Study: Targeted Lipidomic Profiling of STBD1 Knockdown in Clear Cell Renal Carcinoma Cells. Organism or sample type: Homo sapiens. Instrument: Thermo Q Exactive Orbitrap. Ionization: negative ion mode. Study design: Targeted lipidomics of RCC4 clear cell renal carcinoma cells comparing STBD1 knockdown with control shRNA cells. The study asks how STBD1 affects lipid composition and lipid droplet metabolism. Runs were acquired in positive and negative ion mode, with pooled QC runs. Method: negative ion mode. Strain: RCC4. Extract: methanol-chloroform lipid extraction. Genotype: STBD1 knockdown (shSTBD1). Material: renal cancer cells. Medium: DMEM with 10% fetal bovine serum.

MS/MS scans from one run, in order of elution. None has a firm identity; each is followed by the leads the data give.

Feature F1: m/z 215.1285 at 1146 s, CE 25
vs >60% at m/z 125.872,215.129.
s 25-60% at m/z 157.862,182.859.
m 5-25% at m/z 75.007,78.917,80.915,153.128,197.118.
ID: Ion formula probably C11H19O4-. This scan alone may not settle the call. Much of the strong signal is not assigned to this ion.

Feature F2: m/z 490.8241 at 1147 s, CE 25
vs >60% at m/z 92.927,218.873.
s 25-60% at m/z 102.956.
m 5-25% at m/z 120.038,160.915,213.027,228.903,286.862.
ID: Likely inorganic or metal-containing ion.

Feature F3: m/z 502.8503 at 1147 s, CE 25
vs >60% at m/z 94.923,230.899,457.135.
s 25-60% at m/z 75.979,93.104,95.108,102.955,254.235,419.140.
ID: Likely inorganic or metal-containing ion.

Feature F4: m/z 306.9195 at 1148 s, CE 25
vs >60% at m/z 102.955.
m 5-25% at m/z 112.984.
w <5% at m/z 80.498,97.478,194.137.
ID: Likely inorganic or metal-containing ion. This scan alone may not settle the call.

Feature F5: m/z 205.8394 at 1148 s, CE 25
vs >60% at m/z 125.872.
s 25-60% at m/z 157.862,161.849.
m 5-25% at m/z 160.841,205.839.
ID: Likely inorganic or metal-containing ion.

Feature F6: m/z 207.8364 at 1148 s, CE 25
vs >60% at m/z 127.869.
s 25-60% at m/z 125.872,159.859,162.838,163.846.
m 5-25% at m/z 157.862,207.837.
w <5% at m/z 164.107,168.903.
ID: Likely inorganic or metal-containing ion.

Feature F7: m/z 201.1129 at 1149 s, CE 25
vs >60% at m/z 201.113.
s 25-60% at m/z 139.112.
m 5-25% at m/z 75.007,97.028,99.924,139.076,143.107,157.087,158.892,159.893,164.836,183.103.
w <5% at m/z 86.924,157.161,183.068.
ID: Ion formula probably C10H17O4-. The call may need more than this one scan.

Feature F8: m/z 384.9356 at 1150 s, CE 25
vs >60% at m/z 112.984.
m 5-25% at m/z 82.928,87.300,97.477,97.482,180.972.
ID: Reads as salt cluster ion (C6O6F9Na2-). This scan alone may not settle the call.

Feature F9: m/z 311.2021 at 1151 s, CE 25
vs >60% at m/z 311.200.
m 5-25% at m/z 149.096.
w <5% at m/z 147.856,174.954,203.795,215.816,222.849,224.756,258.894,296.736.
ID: Ion C21H27O2-, likely [M-H]- of C21H28O2; structure open.

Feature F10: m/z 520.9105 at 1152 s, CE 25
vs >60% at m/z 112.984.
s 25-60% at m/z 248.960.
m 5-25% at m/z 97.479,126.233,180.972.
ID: Likely inorganic or metal-containing ion.

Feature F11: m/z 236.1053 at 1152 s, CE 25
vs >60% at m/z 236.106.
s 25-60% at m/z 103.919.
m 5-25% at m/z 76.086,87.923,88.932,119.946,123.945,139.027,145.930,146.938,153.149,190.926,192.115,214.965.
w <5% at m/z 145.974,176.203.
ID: Likely inorganic or metal-containing ion. The spectrum may be mixed.

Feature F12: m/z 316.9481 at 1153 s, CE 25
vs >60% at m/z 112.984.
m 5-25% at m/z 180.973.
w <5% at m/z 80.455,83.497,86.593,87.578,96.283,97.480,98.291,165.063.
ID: Reads as salt cluster ion (C5HO6F6Na2-). This scan alone may not settle the call.

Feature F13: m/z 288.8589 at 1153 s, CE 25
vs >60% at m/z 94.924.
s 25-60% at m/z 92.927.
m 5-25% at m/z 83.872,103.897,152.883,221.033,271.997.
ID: Likely inorganic or metal-containing ion.

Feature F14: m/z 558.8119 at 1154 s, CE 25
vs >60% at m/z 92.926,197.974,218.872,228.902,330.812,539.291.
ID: Likely inorganic or metal-containing ion. This scan alone may not settle the call.

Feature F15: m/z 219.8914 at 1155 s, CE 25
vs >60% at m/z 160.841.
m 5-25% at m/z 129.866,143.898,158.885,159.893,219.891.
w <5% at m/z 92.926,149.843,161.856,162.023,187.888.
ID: Likely inorganic or metal-containing ion.

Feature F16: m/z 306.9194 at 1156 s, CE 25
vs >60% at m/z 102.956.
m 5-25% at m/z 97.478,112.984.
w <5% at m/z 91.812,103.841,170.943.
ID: Likely inorganic or metal-containing ion.

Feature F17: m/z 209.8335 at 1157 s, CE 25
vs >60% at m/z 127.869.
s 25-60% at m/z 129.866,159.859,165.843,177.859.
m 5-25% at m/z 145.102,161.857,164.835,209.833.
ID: Likely inorganic or metal-containing ion.

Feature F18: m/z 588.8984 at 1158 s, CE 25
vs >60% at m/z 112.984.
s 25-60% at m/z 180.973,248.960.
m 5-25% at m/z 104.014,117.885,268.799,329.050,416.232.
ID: Likely inorganic or metal-containing ion.

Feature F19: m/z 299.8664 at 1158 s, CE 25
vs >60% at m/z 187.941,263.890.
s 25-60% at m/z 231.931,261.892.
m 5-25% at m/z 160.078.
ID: Likely inorganic or metal-containing ion.
